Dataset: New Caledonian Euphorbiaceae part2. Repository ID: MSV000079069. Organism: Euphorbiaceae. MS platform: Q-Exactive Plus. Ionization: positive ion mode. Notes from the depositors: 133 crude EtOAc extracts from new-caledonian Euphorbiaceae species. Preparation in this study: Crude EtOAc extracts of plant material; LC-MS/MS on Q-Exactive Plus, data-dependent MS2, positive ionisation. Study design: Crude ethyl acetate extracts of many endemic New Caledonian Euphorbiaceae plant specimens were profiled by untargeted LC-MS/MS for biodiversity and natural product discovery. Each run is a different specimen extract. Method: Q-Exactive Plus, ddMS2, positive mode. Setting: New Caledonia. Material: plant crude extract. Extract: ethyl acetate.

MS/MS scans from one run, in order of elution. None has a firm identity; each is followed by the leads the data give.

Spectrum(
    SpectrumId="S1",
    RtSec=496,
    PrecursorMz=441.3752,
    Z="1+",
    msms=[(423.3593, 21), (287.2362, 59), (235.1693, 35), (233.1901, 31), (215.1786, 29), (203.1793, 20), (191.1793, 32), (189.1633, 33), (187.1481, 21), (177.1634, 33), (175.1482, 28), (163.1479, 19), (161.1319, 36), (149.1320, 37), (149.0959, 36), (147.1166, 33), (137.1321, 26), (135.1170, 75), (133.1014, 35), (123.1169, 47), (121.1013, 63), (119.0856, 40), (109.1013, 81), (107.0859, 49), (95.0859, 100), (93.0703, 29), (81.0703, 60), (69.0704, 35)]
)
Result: Low-mass fragments fit 163.1479 C12H19+, 149.1320 C11H17+, 147.1166 C11H15+, 137.1321 C10H17+, 135.1170 C10H15+, 133.1014 C10H13+, 123.1169 C9H15+, 119.0856 C9H11+, 109.1013 C8H13+, 107.0859 C8H11+, 95.0859 C7H11+, 93.0703 C7H9+, 81.0703 C6H9+, 69.0704 C5H9+. No confident formula. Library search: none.

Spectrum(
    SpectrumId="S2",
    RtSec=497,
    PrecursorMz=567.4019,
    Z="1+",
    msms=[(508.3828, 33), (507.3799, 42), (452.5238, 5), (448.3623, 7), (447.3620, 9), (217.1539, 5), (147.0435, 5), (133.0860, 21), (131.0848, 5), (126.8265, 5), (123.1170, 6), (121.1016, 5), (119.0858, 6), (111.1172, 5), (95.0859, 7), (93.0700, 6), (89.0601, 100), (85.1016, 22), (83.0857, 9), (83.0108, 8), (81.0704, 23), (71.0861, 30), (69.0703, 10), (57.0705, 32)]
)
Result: Low-mass fragments fit 133.0860 C6H13O3+, 123.1170 C9H15+, 119.0858 C9H11+, 111.1172 C8H15+, 95.0859 C7H11+, 93.0700 C7H9+, 89.0601 C4H9O2+, 85.1016 C6H13+, 83.0857 C6H11+, 81.0704 C6H9+, 71.0861 C5H11+, 69.0703 C5H9+, 57.0705 C4H9+. Often a marker: 133.0860 (polyethylene glycol unit), 89.0601 (polyethylene glycol unit); isomers are possible. No confident formula. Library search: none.

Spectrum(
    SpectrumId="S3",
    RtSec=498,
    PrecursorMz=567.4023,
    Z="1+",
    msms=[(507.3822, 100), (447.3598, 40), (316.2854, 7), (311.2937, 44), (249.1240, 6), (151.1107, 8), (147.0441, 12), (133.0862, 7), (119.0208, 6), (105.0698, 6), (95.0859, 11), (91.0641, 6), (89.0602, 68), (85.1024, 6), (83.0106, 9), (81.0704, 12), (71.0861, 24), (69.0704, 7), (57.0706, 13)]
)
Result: Low-mass fragments fit 133.0862 C6H13O3+, 105.0698 C8H9+, 95.0859 C7H11+, 89.0602 C4H9O2+, 81.0704 C6H9+, 71.0861 C5H11+, 69.0704 C5H9+, 57.0706 C4H9+. Often a marker: 89.0602 (polyethylene glycol unit); isomers are possible. No confident formula. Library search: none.

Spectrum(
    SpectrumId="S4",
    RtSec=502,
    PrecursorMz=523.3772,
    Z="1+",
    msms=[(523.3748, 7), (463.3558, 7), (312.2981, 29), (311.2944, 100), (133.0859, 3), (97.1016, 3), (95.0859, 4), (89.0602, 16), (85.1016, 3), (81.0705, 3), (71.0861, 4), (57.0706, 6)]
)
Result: Low-mass fragments fit 89.0602 C4H9O2+, 57.0706 C4H9+. Often a marker: 89.0602 (polyethylene glycol unit); isomers are possible. No confident formula. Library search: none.

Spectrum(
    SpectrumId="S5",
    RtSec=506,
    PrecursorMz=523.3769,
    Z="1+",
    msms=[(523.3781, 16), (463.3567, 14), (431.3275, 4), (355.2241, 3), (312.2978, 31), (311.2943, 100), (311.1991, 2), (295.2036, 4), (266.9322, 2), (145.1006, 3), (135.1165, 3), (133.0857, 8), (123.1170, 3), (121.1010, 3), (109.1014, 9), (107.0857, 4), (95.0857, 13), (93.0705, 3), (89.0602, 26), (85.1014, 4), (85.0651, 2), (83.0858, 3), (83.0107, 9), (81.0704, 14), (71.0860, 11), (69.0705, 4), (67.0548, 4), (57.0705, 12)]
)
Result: Low-mass fragments fit 109.1014 C8H13+, 95.0857 C7H11+, 89.0602 C4H9O2+, 81.0704 C6H9+, 71.0860 C5H11+, 57.0705 C4H9+. Often a marker: 89.0602 (polyethylene glycol unit); isomers are possible. No confident formula. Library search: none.

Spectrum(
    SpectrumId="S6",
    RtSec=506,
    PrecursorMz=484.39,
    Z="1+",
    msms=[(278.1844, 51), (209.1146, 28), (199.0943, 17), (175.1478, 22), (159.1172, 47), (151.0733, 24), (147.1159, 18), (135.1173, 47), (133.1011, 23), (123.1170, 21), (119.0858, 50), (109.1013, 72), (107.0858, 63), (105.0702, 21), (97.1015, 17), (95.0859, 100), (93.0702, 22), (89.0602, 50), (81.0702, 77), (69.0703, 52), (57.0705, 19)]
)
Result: Low-mass fragments fit 159.1172 C12H15+, 135.1173 C10H15+, 133.1011 C10H13+, 123.1170 C9H15+, 119.0858 C9H11+, 109.1013 C8H13+, 107.0858 C8H11+, 105.0702 C8H9+, 97.1015 C7H13+, 95.0859 C7H11+, 93.0702 C7H9+, 89.0602 C4H9O2+, 81.0702 C6H9+, 69.0703 C5H9+, 57.0705 C4H9+. Often a marker: 89.0602 (polyethylene glycol unit); isomers are possible. No confident formula. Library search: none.

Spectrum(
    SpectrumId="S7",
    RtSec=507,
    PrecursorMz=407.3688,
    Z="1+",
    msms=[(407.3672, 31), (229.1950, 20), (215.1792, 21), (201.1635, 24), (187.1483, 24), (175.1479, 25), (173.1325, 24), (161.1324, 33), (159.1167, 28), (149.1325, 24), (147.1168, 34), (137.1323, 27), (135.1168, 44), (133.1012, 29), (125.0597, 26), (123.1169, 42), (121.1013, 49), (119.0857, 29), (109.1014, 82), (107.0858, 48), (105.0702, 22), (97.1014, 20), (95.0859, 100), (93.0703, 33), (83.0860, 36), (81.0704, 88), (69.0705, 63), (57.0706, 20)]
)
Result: Low-mass fragments fit 173.1325 C13H17+, 161.1324 C12H17+, 159.1167 C12H15+, 149.1325 C11H17+, 147.1168 C11H15+, 137.1323 C10H17+, 135.1168 C10H15+, 133.1012 C10H13+, 125.0597 C7H9O2+, 123.1169 C9H15+, 119.0857 C9H11+, 109.1014 C8H13+, 107.0858 C8H11+, 105.0702 C8H9+, 97.1014 C7H13+, 95.0859 C7H11+, 93.0703 C7H9+, 83.0860 C6H11+, 81.0704 C6H9+, 69.0705 C5H9+, 57.0706 C4H9+. No confident formula. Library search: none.

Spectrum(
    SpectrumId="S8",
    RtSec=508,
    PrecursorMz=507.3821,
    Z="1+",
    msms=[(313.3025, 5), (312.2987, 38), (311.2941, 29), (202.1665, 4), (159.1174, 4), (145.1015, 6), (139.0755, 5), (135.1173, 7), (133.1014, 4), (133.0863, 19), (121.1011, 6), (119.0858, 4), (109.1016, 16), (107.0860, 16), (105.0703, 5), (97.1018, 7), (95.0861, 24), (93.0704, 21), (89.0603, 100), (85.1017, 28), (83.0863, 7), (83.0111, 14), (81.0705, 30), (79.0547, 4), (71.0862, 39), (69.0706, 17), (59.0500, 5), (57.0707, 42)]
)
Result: Low-mass fragments fit 145.1015 C11H13+, 135.1173 C10H15+, 133.0863 C6H13O3+, 109.1016 C8H13+, 107.0860 C8H11+, 97.1018 C7H13+, 95.0861 C7H11+, 93.0704 C7H9+, 89.0603 C4H9O2+, 85.1017 C6H13+, 83.0863 C6H11+, 81.0705 C6H9+, 71.0862 C5H11+, 69.0706 C5H9+. Often a marker: 133.0863 (polyethylene glycol unit), 89.0603 (polyethylene glycol unit); isomers are possible. No confident formula. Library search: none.

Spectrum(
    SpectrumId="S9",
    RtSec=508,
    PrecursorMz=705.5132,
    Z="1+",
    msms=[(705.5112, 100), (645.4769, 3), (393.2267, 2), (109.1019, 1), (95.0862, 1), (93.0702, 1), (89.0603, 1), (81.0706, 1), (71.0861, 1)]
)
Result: Low-mass fragments fit 109.1019 C8H13+, 95.0862 C7H11+, 93.0702 C7H9+, 89.0603 C4H9O2+, 81.0706 C6H9+, 71.0861 C5H11+. Often a marker: 89.0603 (polyethylene glycol unit); isomers are possible. No confident formula. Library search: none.

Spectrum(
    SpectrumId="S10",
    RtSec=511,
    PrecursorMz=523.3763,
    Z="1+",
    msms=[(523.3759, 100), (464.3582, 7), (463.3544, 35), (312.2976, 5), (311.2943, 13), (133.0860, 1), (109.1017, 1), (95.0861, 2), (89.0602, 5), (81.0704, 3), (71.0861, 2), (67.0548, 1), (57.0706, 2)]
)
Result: Low-mass fragments fit 95.0861 C7H11+, 89.0602 C4H9O2+, 81.0704 C6H9+, 71.0861 C5H11+, 57.0706 C4H9+. No confident formula. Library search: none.

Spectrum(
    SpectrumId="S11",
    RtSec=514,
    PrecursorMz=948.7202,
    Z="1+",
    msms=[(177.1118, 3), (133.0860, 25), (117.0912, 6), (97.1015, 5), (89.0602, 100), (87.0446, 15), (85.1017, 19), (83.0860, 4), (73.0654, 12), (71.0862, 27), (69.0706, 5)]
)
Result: Low-mass fragments fit 133.0860 C6H13O3+, 117.0912 C6H13O2+, 97.1015 C7H13+, 89.0602 C4H9O2+, 87.0446 C4H7O2+, 85.1017 C6H13+, 73.0654 C4H9O+, 71.0862 C5H11+. Often a marker: 133.0860 (polyethylene glycol unit), 89.0602 (polyethylene glycol unit); isomers are possible. No confident formula. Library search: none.

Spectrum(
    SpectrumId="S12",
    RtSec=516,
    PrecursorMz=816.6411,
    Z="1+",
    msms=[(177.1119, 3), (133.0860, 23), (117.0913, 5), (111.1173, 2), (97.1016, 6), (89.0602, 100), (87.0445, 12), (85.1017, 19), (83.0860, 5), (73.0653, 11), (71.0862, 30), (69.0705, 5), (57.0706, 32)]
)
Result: Low-mass fragments fit 133.0860 C6H13O3+, 97.1016 C7H13+, 89.0602 C4H9O2+, 87.0445 C4H7O2+, 85.1017 C6H13+, 83.0860 C6H11+, 73.0653 C4H9O+, 71.0862 C5H11+, 57.0706 C4H9+. Often a marker: 133.0860 (polyethylene glycol unit), 89.0602 (polyethylene glycol unit); isomers are possible. No confident formula. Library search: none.

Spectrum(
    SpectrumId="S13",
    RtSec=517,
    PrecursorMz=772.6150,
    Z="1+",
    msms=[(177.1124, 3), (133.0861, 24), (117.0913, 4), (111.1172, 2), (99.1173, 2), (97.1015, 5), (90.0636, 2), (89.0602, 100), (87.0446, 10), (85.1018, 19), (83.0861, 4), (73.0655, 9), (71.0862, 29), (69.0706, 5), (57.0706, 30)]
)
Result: Low-mass fragments fit 133.0861 C6H13O3+, 89.0602 C4H9O2+, 87.0446 C4H7O2+, 85.1018 C6H13+, 73.0655 C4H9O+, 71.0862 C5H11+, 69.0706 C5H9+, 57.0706 C4H9+. Often a marker: 133.0861 (polyethylene glycol unit), 89.0602 (polyethylene glycol unit); isomers are possible. No confident formula. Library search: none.

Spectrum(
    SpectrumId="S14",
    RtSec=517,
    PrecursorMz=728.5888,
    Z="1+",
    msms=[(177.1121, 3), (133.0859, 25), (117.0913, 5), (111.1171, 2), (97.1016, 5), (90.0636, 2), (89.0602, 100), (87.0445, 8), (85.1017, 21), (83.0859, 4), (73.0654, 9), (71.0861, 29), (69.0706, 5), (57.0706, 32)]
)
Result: Low-mass fragments fit 133.0859 C6H13O3+, 97.1016 C7H13+, 89.0602 C4H9O2+, 87.0445 C4H7O2+, 85.1017 C6H13+, 73.0654 C4H9O+, 71.0861 C5H11+, 57.0706 C4H9+. Often a marker: 133.0859 (polyethylene glycol unit), 89.0602 (polyethylene glycol unit); isomers are possible. No confident formula. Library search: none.

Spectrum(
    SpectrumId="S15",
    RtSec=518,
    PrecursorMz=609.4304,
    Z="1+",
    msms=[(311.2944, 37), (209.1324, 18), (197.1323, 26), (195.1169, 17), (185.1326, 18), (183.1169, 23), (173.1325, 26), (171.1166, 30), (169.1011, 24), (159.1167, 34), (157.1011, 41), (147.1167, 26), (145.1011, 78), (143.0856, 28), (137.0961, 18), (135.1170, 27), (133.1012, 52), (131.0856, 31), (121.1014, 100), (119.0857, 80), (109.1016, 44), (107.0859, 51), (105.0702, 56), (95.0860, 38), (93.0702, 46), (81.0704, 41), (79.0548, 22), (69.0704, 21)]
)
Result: Low-mass fragments fit 173.1325 C13H17+, 171.1166 C13H15+, 169.1011 C13H13+, 159.1167 C12H15+, 157.1011 C12H13+, 147.1167 C11H15+, 145.1011 C11H13+, 143.0856 C11H11+, 137.0961 C9H13O+, 135.1170 C10H15+, 133.1012 C10H13+, 131.0856 C10H11+, 119.0857 C9H11+, 109.1016 C8H13+, 107.0859 C8H11+, 105.0702 C8H9+, 95.0860 C7H11+, 93.0702 C7H9+, 81.0704 C6H9+, 79.0548 C6H7+, 69.0704 C5H9+. No confident formula. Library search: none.

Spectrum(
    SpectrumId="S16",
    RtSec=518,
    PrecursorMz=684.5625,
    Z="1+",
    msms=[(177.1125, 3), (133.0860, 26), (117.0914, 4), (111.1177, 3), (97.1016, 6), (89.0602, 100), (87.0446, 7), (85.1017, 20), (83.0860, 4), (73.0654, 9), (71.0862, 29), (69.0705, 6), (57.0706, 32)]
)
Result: Low-mass fragments fit 133.0860 C6H13O3+, 97.1016 C7H13+, 89.0602 C4H9O2+, 87.0446 C4H7O2+, 85.1017 C6H13+, 73.0654 C4H9O+, 71.0862 C5H11+, 69.0705 C5H9+, 57.0706 C4H9+. Often a marker: 133.0860 (polyethylene glycol unit), 89.0602 (polyethylene glycol unit); isomers are possible. No confident formula. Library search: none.

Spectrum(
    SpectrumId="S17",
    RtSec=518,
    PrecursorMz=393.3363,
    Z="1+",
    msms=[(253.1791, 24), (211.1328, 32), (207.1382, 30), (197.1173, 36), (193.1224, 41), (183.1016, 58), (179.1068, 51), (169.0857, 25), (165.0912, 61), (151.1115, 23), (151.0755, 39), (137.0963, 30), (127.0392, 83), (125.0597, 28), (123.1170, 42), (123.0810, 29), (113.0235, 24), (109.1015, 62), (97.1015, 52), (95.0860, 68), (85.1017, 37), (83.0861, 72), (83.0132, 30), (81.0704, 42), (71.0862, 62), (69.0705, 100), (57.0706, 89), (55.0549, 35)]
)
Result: Low-mass fragments fit 137.0963 C9H13O+, 127.0392 C6H7O3+, 125.0597 C7H9O2+, 123.1170 C9H15+, 123.0810 C8H11O+, 113.0235 C5H5O3+, 109.1015 C8H13+, 97.1015 C7H13+, 95.0860 C7H11+, 85.1017 C6H13+, 83.0861 C6H11+, 83.0132 C4H3O2+, 81.0704 C6H9+, 71.0862 C5H11+, 69.0705 C5H9+, 57.0706 C4H9+, 55.0549 C4H7+. No confident formula. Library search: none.

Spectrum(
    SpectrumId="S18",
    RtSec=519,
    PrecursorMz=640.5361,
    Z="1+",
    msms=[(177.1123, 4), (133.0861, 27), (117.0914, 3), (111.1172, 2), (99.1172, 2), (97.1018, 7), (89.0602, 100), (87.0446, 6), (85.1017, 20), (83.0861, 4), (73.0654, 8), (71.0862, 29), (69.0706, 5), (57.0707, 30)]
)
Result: Low-mass fragments fit 133.0861 C6H13O3+, 97.1018 C7H13+, 89.0602 C4H9O2+, 87.0446 C4H7O2+, 85.1017 C6H13+, 73.0654 C4H9O+, 71.0862 C5H11+. Often a marker: 133.0861 (polyethylene glycol unit), 89.0602 (polyethylene glycol unit); isomers are possible. No confident formula. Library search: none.

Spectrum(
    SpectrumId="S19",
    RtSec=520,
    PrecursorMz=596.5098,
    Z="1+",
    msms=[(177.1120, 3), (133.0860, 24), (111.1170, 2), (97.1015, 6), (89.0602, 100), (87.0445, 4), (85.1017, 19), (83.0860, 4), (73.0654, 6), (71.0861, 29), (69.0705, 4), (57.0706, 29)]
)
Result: Low-mass fragments fit 133.0860 C6H13O3+, 97.1015 C7H13+, 89.0602 C4H9O2+, 85.1017 C6H13+, 73.0654 C4H9O+, 71.0861 C5H11+, 57.0706 C4H9+. Often a marker: 133.0860 (polyethylene glycol unit), 89.0602 (polyethylene glycol unit); isomers are possible. No confident formula. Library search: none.
